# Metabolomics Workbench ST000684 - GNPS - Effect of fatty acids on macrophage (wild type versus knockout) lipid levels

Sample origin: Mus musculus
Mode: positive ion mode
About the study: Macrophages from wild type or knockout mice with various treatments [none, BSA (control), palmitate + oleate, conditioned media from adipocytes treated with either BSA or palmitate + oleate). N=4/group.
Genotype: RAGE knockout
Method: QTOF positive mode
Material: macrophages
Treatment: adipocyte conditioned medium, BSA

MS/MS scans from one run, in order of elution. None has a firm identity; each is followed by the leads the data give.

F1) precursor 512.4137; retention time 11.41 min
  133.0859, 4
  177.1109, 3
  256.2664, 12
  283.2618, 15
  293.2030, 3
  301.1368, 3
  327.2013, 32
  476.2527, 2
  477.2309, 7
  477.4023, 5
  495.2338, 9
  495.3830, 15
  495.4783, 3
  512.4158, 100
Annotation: Likely formula C26H54O8 ([M+NH4]+, ion C26H58NO8+).

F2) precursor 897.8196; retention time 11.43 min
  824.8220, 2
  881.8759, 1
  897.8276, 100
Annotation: Ion formula probably C57H110NaO5+.

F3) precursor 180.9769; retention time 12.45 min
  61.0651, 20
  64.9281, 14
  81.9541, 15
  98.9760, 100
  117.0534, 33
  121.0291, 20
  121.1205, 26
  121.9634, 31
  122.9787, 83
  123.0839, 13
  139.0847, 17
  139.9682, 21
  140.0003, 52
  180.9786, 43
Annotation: Reads as inorganic or metal-containing ion.
